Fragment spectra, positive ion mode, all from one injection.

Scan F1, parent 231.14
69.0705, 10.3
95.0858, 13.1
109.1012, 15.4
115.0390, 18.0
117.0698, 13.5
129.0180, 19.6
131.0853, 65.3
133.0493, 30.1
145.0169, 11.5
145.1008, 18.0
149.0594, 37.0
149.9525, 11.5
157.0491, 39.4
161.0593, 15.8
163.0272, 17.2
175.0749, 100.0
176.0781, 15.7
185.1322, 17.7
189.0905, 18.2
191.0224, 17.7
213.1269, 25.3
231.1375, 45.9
Small ions: 109.1012 C8H13+, 95.0858 C7H11+. RT 30.3 min.

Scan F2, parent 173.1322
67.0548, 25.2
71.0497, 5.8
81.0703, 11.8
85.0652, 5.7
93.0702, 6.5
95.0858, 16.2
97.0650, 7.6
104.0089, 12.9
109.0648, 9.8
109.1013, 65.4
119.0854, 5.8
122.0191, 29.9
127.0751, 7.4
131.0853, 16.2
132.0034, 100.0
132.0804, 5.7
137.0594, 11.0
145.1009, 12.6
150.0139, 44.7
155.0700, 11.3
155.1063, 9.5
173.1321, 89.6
Small ions: 145.1009 C11H13+, 131.0853 C10H11+, 119.0854 C9H11+, 95.0858 C7H11+, 93.0702 C7H9+. RT 30.2 min.

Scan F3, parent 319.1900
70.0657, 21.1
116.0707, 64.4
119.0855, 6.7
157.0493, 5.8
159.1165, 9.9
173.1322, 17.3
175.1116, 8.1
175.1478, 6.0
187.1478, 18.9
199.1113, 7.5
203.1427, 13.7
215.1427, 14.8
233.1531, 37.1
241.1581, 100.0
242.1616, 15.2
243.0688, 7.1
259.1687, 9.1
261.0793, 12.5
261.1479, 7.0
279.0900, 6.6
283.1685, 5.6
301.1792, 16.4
Small ions: 173.1322 C13H17+, 159.1165 C12H15+, 157.0493 C7H9O4+, 119.0855 C9H11+, 116.0707 C5H10NO2+. RT 30.2 min.

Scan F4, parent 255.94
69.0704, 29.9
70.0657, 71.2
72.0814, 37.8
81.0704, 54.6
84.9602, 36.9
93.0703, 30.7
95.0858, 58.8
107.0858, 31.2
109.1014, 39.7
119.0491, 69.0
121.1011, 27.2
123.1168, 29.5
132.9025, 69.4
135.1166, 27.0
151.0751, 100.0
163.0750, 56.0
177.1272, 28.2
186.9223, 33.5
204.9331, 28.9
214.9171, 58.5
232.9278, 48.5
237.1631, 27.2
Unknown. RT 30.2 min.

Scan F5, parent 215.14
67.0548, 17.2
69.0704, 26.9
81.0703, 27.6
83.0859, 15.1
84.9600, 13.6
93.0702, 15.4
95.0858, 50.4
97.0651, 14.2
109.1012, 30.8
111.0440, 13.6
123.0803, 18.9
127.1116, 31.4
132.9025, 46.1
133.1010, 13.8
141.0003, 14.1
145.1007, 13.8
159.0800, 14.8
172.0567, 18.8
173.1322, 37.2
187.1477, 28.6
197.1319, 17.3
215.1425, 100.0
Small ions: 173.1322 C13H17+, 145.1007 C11H13+, 133.1010 C10H13+, 127.1116 C8H15O+, 123.0803 C8H11O+, 111.0440 C6H7O2+, 109.1012 C8H13+, 97.0651 C6H9O+, 95.0858 C7H11+, 93.0702 C7H9+, 83.0859 C6H11+. RT 30.2 min.

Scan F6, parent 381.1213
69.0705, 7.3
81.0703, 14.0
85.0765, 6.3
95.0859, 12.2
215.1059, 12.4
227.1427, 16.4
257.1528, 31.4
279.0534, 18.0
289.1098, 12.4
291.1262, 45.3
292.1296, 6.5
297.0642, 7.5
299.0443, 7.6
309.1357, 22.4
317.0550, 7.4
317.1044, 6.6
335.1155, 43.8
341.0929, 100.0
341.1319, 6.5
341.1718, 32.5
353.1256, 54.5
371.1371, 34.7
Small ions: 95.0859 C7H11+. RT 30.2 min.

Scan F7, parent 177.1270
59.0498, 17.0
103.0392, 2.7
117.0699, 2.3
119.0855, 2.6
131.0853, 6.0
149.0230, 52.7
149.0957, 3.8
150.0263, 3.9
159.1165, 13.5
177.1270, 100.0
Small ions: 159.1165 C12H15+, 149.0957 C10H13O+, 131.0853 C10H11+. RT 30.3 min.

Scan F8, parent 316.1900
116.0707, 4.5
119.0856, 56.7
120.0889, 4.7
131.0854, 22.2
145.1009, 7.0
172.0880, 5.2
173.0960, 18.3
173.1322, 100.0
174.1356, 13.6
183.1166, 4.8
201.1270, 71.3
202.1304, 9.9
Small ions: 173.1322 C13H17+, 145.1009 C11H13+, 131.0854 C10H11+, 119.0856 C9H11+. RT 30.2 min.

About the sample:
Sample origin: Aspergillus wentii
Instrument: Q Exactive
Title: FAC-MS A terreus
Tags: FAC-MS
MassIVE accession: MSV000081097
